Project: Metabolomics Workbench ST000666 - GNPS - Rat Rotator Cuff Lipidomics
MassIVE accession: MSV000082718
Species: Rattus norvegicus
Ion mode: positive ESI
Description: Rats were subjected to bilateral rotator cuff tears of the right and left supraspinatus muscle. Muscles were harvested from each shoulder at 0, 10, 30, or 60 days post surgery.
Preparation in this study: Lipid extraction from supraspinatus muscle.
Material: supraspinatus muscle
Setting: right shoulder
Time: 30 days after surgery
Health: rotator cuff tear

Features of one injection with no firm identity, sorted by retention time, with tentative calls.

{"Title": 1, "Pepmass": 626.4641, "RetentionTimeS": 279, "peak_list": [[419.3130, 0.072], [433.4037, 1.000, "C29H53O2+"], [457.4056, 0.053, "C31H53O2+"], [475.4148, 0.030], [498.4055, 0.036], [499.4174, 0.033], [555.4108, 0.034], [573.4158, 0.128, "C35H57O6+ (loss of 2 H2O + NH3)"], [609.4390, 0.058, "C35H61O8+ (loss of NH3)"], [626.4639, 0.261, "C35H64NO8+ (precursor)"]]}
Interpretation: Likely formula C35H60O8 ([M+NH4]+, ion C35H64NO8+). Estimated probability 0.81.
Chance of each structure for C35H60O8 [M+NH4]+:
0.14 CCCCCCCCCCCCCCCCCCCCCCCc1cc(O)cc(OC2OC(C(=O)O)C(O)C(O)C2O)c1 (in silico)
0.03 CCCCCCCCCCCCCCCCCCCCCc1cc(OC)c(C)c(OC2OC(C(=O)O)C(O)C(O)C2O)c1 (in silico)
0.83 none of these

{"Title": 2, "Pepmass": 756.5197, "RetentionTimeS": 279, "peak_list": [[184.0724, 0.154, "C9H12O4+•"], [433.4039, 0.266, "C29H53O2+"], [457.4037, 0.016, "C31H53O2+"], [475.4151, 0.013, "C31H55O3+"], [499.4192, 0.008], [573.4158, 0.039], [597.4898, 0.010], [609.4400, 0.016], [615.4984, 0.151, "C39H67O5+"], [626.4674, 0.061], [738.5131, 0.012], [754.1363, 0.015], [756.5186, 1.000, "C41H75NO9P+ (precursor)"]]}
Interpretation: Ion formula probably C41H75NO9P+. Estimated probability 0.64.

{"Title": 3, "Pepmass": 800.5464, "RetentionTimeS": 285, "peak_list": [[184.0726, 0.638, "C5H15NO4P+"], [185.0750, 0.094], [335.2567, 0.071, "C21H35O3+"], [337.2751, 0.449, "C21H37O3+"], [339.2885, 0.112, "C21H39O3+"], [341.3050, 0.092, "C21H41O3+"], [588.0574, 0.119], [633.1790, 0.081], [641.5157, 0.447], [647.5094, 0.089], [659.5245, 0.136, "C41H71O6+"], [753.5057, 0.067, "C42H74O9P+ (loss of CH5NO)"], [764.5304, 0.119], [770.5721, 0.202], [771.5231, 0.125], [782.5588, 1.000], [788.5428, 0.659], [788.6107, 0.233]]}
Interpretation: Ion formula probably C43H79NO10P+. Likely class: Glycerophospholipids. Estimated probability 0.74.

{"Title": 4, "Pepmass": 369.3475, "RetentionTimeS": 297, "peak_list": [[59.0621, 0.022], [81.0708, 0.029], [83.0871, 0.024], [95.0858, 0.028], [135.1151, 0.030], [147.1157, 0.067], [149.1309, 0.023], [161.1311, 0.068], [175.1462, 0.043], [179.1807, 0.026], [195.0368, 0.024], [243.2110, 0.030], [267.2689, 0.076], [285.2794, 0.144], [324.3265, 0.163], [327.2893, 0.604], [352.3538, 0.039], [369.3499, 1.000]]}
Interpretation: Ion formula probably C22H45N2O2+. The call may need more than this one scan.

{"Title": 5, "Pepmass": 461.3999, "RetentionTimeS": 307, "peak_list": [[149.0963, 0.040, "C10H13O+"], [153.0529, 0.068], [165.0907, 0.035, "C10H13O2+"], [177.0892, 0.134], [191.1423, 0.033, "C13H19O+"], [195.0371, 0.031], [303.2348, 0.028], [317.2513, 0.023], [373.3151, 0.050], [383.3658, 0.031, "C28H47+ (loss of C2H6O3)"], [387.3603, 0.032], [401.3777, 0.041, "C28H49O+ (loss of C2H4O2)"], [411.3654, 0.031], [419.3508, 0.178, "C27H47O3+ (loss of C3H6)"], [429.3724, 0.334, "C29H49O2+ (loss of CH4O)"], [443.3990, 0.026], [444.3910, 0.033], [461.4012, 1.000, "C30H53O3+ (precursor)"]]}
Interpretation: Ion formula probably C30H53O3+. A better scan would help confirm this. Estimated probability 0.88.
Chance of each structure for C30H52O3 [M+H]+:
0.11 COC12OC(C)(CCCC(C)CCCC(C)CCCC(C)C)CCC1=C(C)C(=O)C(C)=C2C
0.09 Protopanaxadiol, CC(C)=CCCC(C)(O)C1CCC2(C)C1C(O)CC1C3(C)CCC(O)C(C)(C)C3CCC12C
0.07 COC1Cc2c(C)c(O)c(C)c(C)c2OC1(C)CCCC(C)CCCC(C)CCCC(C)C
0.06 COCc1c(C)c(C)c(O)c2c1OC(C)(CCCC(C)CCCC(C)CCCC(C)C)CC2
0.05 Cc1c(C)c2c(c(C)c1OCO)CCC(C)(CCCC(C)CCCC(C)CCCC(C)C)O2
0.62 none of these

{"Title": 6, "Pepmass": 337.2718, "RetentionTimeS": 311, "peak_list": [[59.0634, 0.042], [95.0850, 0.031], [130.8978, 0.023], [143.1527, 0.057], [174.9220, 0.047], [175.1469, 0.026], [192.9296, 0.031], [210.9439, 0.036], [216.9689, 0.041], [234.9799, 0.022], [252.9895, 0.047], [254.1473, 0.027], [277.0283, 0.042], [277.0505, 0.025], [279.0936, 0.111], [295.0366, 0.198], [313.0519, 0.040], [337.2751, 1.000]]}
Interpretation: Ion formula probably C21H37O3+. A better scan would help confirm this.

{"Title": 7, "Pepmass": 792.5143, "RetentionTimeS": 328, "peak_list": [[184.0729, 0.059, "C5H15NO4P+"], [310.2732, 0.069, "C19H36NO2+"], [385.2736, 0.365], [408.2501, 0.024, "C19H39NO6P+"], [469.3649, 0.114, "C24H54O6P+"], [489.4041, 0.039], [575.5024, 0.326, "C37H67O4+"], [598.1635, 0.032], [603.5221, 0.041], [607.5062, 0.026], [623.5020, 0.084], [651.5330, 0.044, "C43H71O4+"], [706.5236, 0.020], [747.5141, 0.022], [764.5200, 0.379, "C43H75NO8P+ (loss of CO)"], [764.5973, 0.027], [774.5388, 0.023], [792.5210, 1.000, "C44H75NO9P+ (precursor)"]]}
Interpretation: Tentatively the lipid PS O-38:7 (C44H74NO9P, [M+H]+). Estimated probability 0.62.

{"Title": 8, "Pepmass": 742.5348, "RetentionTimeS": 332, "peak_list": [[184.0730, 0.515, "C5H15NO4P+"], [730.5389, 1.000], [742.5395, 0.289, "C41H77NO8P+ (precursor)"]]}
Interpretation: Likely formula C41H76NO8P ([M+H]+, ion C41H77NO8P+). Likely class: Glycerophospholipids. A better scan would help confirm this. Estimated probability 0.87.

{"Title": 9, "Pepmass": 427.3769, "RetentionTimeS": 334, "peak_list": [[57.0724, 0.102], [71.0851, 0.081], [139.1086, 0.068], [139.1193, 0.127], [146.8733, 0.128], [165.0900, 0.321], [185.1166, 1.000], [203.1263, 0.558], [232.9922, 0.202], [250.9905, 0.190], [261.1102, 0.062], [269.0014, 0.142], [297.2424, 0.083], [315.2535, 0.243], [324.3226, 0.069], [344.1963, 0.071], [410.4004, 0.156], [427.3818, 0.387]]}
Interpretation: Ion formula probably C26H51O4+.

{"Title": 10, "Pepmass": 848.5894, "RetentionTimeS": 338, "peak_list": [[184.0723, 0.098, "C7H10N3O3+"], [578.5212, 0.058], [780.5546, 1.000], [838.6058, 0.219]]}
Interpretation: Ion formula probably C47H83N3O8P+. This ion alone may not settle the call. Estimated probability 0.53.

{"Title": 11, "Pepmass": 771.5163, "RetentionTimeS": 349, "peak_list": [[184.0723, 0.037], [341.3049, 0.112, "C21H41O3+"], [576.4944, 0.041], [627.5347, 1.000, "C39H72NaO4+"], [717.5169, 0.032], [717.5876, 0.075], [771.5134, 0.195, "C40H77NaO10P+ (precursor)"]]}
Interpretation: Ion formula probably C40H77NaO10P+.

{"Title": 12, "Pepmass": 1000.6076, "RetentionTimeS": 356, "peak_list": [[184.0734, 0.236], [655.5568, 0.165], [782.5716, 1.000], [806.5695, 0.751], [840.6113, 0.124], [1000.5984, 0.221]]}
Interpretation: Ion formula probably C50H92NNaO15P+. This ion alone may not settle the call. Estimated probability 0.56.

{"Title": 13, "Pepmass": 785.6157, "RetentionTimeS": 357, "peak_list": [[184.0730, 1.000, "C5H15NO4P+"], [185.0756, 0.363], [186.0775, 0.245], [706.5389, 0.330, "C41H75N2O5P+•"], [708.5457, 0.839, "C42H77O6P+•"], [783.0965, 0.071]]}
Interpretation: Likely the lipid PC O-36:4 (C44H82NO7P, [M+NH4]+). Estimated probability 0.74.

{"Title": 14, "Pepmass": 766.5754, "RetentionTimeS": 362, "peak_list": [[184.0737, 0.385, "C5H15NO4P+"], [338.2774, 0.031], [623.5036, 0.082], [624.5077, 0.137], [625.5101, 0.838], [708.5435, 0.039], [756.5551, 1.000]]}
Interpretation: Ion formula probably C44H81NO7P+. Likely class: Glycerophospholipids. Estimated probability 0.80.

{"Title": 15, "Pepmass": 814.6077, "RetentionTimeS": 363, "peak_list": [[184.0732, 1.000, "C5H15NO4P+"], [550.3302, 0.043], [622.4885, 0.056], [628.5387, 0.043], [629.5458, 0.341], [673.5187, 0.564, "C38H74O7P+"], [744.5563, 0.038], [746.4820, 0.060], [756.5534, 0.756, "C42H79NO8P+ (loss of C2H6N2)"], [802.5609, 0.036], [805.5566, 0.518], [811.9966, 0.058]]}
Interpretation: Ion formula probably C44H85N3O8P+. This ion alone may not settle the call. Estimated probability 0.69.
